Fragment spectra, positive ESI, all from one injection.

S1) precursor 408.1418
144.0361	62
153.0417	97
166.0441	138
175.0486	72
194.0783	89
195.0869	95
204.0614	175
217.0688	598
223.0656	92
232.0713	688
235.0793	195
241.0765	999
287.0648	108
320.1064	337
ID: Formula candidates: C18H22N3O8+, score 0.37; C19H26N3O3S2+, score 0.15. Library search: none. Retention 2.1 min.

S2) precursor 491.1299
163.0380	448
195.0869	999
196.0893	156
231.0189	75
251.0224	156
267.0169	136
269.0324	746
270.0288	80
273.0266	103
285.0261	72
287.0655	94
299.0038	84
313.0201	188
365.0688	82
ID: Formula candidates: C22H23N2O11+, score 0.12. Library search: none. Retention 2.2 min.

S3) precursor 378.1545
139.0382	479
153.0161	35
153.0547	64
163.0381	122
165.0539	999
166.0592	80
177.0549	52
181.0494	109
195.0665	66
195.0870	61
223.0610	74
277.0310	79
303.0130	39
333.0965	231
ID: Best ion formula, uncertain: C19H24NO7+. Retention 2.4 min.
Peak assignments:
  139.0382 C7H7O3+
  153.0547 C8H9O3+
  163.0381 C9H7O3+
  165.0539 C9H9O3+
  177.0549 C10H9O3+
  181.0494 C9H9O4+
  195.0665 C10H11O4+
  195.0870 C7H15O6+
  223.0610 C11H11O5+
  277.0310 C13H9O7+
  333.0965 C17H17O7+ (C2H7N lost)

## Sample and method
Source given for the study: food fermentation metagenome
Mass spectrometer: maXis
Preparation in this study: Standard ethanol extraction of foods; C18 reversed-phase UHPLC on Bruker maXis Impact QTOF, positive polarity data-dependent MS/MS.
Extract: ethanol
Method: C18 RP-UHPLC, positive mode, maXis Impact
Title: GFOP - Food - Plate6 chocolate tea egg
Accession: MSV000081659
